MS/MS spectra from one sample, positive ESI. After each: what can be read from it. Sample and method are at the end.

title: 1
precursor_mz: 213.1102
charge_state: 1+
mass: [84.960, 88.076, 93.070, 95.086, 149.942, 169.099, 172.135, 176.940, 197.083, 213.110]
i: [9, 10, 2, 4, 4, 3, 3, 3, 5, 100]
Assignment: By mass alone: 88.076 C4H10NO+. No formula scored well. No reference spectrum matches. Retention 92 s.

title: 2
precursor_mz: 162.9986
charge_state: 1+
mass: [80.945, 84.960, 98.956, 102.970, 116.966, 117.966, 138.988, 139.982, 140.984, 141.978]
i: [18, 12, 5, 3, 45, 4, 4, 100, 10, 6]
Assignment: Likely inorganic or metal-containing ion. Confidence 0.80. Retention 86 s.

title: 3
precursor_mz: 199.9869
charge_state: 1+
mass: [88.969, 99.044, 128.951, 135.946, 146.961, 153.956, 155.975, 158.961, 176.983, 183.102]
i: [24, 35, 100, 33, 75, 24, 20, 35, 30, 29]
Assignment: Probably not a sample metabolite as such: iron adduct ion, FeC5H8N2O3+. A better scan would help confirm this. Confidence 0.90. Retention 87 s.

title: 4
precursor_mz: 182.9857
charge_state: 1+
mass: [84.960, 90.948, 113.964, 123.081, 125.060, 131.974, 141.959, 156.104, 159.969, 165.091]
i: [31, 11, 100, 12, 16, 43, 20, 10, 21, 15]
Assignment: Likely inorganic or metal-containing ion. Confidence 0.80. Retention 95 s.

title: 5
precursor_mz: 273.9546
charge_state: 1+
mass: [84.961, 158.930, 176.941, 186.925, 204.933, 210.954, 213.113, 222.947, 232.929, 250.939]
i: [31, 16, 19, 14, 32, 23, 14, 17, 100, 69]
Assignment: Likely inorganic or metal-containing ion. Confidence 0.80. Retention 92 s.

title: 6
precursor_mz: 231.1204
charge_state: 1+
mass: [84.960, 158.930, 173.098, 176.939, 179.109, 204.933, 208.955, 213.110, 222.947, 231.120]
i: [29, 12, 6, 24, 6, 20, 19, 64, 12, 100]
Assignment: The ion is C9H20NaO5+. This ion alone may not settle the call. Retention 93 s.

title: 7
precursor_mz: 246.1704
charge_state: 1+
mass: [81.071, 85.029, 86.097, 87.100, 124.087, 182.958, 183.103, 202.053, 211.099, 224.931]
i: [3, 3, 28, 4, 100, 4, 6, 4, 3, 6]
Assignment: Tentative composition C12H24NO4+. The call may need more than this one scan. Confidence 0.70. Retention 95 s.
Fragment ions: 183.103 C10H15O3+ (C2H9NO lost) | 86.097 C5H12N+

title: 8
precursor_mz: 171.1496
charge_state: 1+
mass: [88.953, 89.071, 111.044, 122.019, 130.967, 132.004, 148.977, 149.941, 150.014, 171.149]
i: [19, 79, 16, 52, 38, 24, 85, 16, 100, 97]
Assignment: Tentative composition C9H19N2O+. May be an in-source fragment. Much of the strong signal is not assigned to this ion. Retention 90 s.

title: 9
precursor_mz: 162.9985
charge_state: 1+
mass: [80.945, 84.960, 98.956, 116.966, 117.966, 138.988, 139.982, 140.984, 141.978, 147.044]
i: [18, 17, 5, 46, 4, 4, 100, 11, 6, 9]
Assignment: Likely inorganic or metal-containing ion. Confidence 0.80. Retention 92 s.

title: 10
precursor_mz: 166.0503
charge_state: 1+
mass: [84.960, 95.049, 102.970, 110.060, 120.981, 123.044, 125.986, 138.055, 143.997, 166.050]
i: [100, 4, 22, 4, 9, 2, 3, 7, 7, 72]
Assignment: Probably not a sample metabolite as such: calcium adduct ion, CaC2H12N3O3+. Confidence 0.59. Retention 88 s.

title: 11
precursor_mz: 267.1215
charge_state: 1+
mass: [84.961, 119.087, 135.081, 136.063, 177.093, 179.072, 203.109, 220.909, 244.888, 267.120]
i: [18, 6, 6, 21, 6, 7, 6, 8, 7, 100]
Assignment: No formula scored well. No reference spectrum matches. Retention 94 s.

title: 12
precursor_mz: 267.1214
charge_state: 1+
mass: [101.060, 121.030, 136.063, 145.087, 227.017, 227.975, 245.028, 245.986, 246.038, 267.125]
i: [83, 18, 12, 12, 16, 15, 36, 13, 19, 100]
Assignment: Tentative composition C14H19O5+. The call may need more than this one scan. Retention 87 s.

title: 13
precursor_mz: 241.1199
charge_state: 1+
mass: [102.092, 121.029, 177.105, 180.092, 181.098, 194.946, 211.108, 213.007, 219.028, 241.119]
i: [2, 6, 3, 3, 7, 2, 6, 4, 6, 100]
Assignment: Neutral losses: CH2O to 211.108, C2H4O2 to 181.098, CH2O2 + H2O to 177.105. By mass alone: 102.092 C5H12NO+. No formula scored well. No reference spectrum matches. Retention 90 s.

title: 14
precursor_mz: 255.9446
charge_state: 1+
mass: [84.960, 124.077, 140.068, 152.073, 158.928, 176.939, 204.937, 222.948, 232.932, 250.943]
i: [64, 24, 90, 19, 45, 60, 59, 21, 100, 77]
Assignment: Likely inorganic or metal-containing ion. Confidence 0.80. Retention 92 s.

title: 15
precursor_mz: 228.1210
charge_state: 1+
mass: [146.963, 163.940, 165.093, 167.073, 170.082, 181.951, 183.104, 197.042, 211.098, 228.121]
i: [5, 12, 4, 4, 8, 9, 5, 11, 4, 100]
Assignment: No formula scored well. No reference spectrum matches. Retention 90 s.

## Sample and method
Organism: Zea mays
Acquired on: Q-Exactive
Study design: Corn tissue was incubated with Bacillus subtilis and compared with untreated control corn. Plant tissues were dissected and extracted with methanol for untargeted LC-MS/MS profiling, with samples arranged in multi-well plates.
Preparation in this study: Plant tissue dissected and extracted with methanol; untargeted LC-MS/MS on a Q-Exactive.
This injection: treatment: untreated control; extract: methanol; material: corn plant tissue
Dataset: Corn-Bacillus Interaction V
MassIVE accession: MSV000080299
